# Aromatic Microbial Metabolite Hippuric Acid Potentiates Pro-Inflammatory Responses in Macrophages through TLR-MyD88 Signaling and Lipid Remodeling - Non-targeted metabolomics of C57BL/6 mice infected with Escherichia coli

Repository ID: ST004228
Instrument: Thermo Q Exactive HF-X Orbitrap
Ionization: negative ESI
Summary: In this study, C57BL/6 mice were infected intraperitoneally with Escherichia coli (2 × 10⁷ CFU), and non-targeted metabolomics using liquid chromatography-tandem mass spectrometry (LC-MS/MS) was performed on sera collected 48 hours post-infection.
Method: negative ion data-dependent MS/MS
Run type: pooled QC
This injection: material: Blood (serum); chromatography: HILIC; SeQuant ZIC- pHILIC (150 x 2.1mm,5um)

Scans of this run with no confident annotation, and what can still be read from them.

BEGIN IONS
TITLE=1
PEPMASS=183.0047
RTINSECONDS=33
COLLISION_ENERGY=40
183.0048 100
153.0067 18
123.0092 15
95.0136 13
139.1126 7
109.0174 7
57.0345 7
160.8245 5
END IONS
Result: Composition C6H3N2O5-; not identified further. The spectrum may be mixed.

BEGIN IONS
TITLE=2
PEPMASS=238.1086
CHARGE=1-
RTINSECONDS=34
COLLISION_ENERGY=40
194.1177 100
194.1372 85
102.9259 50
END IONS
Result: Composition C12H16NO4-; not identified further. A better scan would help confirm this. The spectrum may be mixed.

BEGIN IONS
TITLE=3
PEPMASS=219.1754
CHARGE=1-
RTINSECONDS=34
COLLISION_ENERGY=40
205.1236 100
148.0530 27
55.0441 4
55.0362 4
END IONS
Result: Ion formula probably C15H23O-. Much of the strong signal is not assigned to this ion.

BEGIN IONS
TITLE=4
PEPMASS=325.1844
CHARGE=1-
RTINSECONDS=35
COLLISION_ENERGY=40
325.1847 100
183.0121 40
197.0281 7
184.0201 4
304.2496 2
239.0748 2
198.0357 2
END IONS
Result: [M-H]- of C18H30O3S; a weak lead is 4-dodecan-6-ylbenzenesulfonic acid, CCCCCCC(CCCCC)c1ccc(S(=O)(=O)O)cc1 or something close to it. Class: Benzene and substituted derivatives. (p = 0.52).
Annotated peaks: 183.0121 C8H7O3S- | 197.0281 C9H9O3S- | 239.0748 C12H15O3S- loss of C6H14 | 325.1847 precursor
Candidates for C18H30O3S [M-H]-, with the chance of each: 4-dodecan-3-ylbenzenesulfonic acid, CCCCCCCCCC(CC)c1ccc(S(=O)(=O)O)cc1 0.30 | 4-dodecan-2-ylbenzenesulfonic acid, CCCCCCCCCCC(C)c1ccc(S(=O)(=O)O)cc1 0.09 | 4-dodecan-6-ylbenzenesulfonic acid, CCCCCCC(CCCCC)c1ccc(S(=O)(=O)O)cc1 0.03 | 4-(4,6,8-trimethylnonan-3-yl)benzenesulfonic acid, CCC(c1ccc(S(=O)(=O)O)cc1)C(C)CC(C)CC(C)C 0.03 | other 0.55

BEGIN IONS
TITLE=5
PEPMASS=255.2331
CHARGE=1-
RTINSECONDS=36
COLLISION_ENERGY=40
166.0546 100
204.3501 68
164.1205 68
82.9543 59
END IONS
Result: Ion formula probably C16H31O2-. Much of the strong signal is not assigned to this ion.

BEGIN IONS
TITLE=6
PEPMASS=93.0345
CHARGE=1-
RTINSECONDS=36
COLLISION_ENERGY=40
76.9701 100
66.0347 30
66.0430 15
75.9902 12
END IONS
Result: Ion formula probably C6H5O-. Much of the strong signal is not assigned to this ion.

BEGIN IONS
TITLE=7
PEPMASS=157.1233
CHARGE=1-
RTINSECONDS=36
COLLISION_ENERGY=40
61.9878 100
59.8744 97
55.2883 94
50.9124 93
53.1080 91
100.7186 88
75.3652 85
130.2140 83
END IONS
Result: Ion formula probably C9H17O2-. A better scan would help confirm this. Much of the strong signal is not assigned to this ion.

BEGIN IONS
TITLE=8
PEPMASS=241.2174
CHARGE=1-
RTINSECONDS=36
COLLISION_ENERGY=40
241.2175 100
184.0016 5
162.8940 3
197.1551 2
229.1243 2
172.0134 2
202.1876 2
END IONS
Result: Ion formula probably C15H29O2-.

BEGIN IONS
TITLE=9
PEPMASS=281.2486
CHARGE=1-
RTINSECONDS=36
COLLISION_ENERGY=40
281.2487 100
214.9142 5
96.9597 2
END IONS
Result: Ion formula probably C18H33O2-. A better scan would help confirm this.

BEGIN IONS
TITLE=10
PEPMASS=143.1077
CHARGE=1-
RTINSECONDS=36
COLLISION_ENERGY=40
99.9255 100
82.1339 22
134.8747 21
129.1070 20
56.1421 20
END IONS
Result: Ion formula probably C8H15O2-. Much of the strong signal is not assigned to this ion.

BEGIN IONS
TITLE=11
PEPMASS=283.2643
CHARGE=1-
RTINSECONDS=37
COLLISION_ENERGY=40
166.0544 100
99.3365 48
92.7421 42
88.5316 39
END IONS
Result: Ion formula probably C18H35O2-. A better scan would help confirm this. Much of the strong signal is not assigned to this ion.

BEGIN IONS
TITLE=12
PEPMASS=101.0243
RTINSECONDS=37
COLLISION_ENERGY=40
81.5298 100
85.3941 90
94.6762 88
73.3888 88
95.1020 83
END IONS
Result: Composition C4H5O3-; not identified further. A better scan would help confirm this. The spectrum may be mixed.

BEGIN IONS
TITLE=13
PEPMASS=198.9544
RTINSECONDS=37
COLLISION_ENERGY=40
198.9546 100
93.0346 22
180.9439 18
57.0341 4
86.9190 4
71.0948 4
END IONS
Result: Ion formula probably C7H5OP2S-. The spectrum may be mixed.

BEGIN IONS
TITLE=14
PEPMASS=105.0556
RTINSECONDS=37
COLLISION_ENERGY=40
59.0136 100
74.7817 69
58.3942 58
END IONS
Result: Composition C4H9O3-; not identified further. A better scan would help confirm this. Much of the strong signal is not assigned to this ion.

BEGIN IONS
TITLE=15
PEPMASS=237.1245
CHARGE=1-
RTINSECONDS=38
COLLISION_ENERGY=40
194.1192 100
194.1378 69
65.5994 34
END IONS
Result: Composition C12H17N2O3-; not identified further. A better scan would help confirm this. Much of the strong signal is not assigned to this ion.

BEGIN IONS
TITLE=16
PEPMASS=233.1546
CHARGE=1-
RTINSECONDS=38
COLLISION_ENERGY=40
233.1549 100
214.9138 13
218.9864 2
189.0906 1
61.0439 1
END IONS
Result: Composition C15H21O2-; not identified further. A better scan would help confirm this.

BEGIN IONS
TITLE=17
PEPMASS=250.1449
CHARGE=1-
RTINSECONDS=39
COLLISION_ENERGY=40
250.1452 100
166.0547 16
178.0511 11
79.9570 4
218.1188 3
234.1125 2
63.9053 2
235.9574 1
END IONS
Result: Ion formula probably C14H20NO3-.

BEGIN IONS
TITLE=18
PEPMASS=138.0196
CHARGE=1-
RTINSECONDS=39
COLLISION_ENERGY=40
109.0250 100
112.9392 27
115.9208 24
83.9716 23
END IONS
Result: Ion formula probably C6H4NO3-. Much of the strong signal is not assigned to this ion.

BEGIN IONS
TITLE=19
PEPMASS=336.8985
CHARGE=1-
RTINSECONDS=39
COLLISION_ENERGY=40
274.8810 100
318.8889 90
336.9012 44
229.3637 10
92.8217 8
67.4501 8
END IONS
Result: Likely inorganic or metal-containing ion. A better scan would help confirm this. (p = 0.78)

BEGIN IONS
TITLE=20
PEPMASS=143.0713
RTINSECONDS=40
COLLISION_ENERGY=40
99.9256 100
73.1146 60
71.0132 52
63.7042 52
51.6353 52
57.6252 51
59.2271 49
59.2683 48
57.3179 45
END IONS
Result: Ion formula probably C7H11O3-. A better scan would help confirm this. The spectrum may be mixed.

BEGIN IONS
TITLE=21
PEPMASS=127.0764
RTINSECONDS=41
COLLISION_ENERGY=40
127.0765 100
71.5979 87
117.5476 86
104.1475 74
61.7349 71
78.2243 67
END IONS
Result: Composition C7H11O2-; not identified further. May be an in-source fragment. The spectrum may be mixed.

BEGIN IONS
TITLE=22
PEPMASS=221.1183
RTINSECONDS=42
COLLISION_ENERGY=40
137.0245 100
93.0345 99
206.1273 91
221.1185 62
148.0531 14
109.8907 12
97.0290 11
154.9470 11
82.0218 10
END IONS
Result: [M-H]- of C13H18O3; a weak lead is Hexyl salicylate, CCCCCCOC(=O)c1ccccc1O or something close to it. Class: Benzene and substituted derivatives. (p = 0.50) The spectrum may be mixed.
Annotated peaks: 93.0345 C6H5O- | 97.0290 C5H5O2- | 137.0245 C7H5O3- loss of C6H12 | 148.0531 C9H8O2-• | 221.1185 precursor
Candidates for C13H18O3 [M-H]-, with the chance of each: Hexyl salicylate, CCCCCCOC(=O)c1ccccc1O 0.38 | other 0.62

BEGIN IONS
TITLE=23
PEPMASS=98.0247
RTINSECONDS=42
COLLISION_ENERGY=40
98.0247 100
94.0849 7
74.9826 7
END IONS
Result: Ion formula probably C4H4NO2-. May be an in-source fragment.

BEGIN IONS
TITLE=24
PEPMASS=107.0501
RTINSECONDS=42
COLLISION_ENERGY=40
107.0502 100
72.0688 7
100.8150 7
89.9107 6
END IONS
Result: Composition C7H7O-; not identified further. May be an in-source fragment.

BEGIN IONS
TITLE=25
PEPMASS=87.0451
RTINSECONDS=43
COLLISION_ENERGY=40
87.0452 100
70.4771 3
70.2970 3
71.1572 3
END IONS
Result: Composition C4H7O2-; not identified further. May be an in-source fragment.

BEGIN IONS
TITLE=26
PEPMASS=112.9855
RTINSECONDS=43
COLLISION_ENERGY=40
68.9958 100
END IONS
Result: [M-H]- of C2HF3O2, probably Trifluoroacetic acid, O=C(O)C(F)(F)F. A better scan would help confirm this. (p = 0.72).
Annotated peaks: 68.9958 CF3- loss of CO2
Candidates for C2HF3O2 [M-H]-, with the chance of each: Trifluoroacetic acid, O=C(O)C(F)(F)F 0.72 | other 0.28

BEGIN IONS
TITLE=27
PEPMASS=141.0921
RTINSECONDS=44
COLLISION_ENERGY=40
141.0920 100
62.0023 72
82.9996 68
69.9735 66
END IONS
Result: Ion formula probably C8H13O2-. The spectrum may be mixed.

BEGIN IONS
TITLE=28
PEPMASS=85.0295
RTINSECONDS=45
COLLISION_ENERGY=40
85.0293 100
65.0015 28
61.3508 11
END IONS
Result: Composition C4H5O2-; not identified further. A better scan would help confirm this.

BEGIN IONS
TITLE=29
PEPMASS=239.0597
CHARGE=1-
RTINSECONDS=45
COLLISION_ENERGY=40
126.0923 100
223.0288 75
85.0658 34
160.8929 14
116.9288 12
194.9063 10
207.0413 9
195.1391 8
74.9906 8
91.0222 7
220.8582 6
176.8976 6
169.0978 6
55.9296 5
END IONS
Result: Not annotated. The spectrum may be mixed.
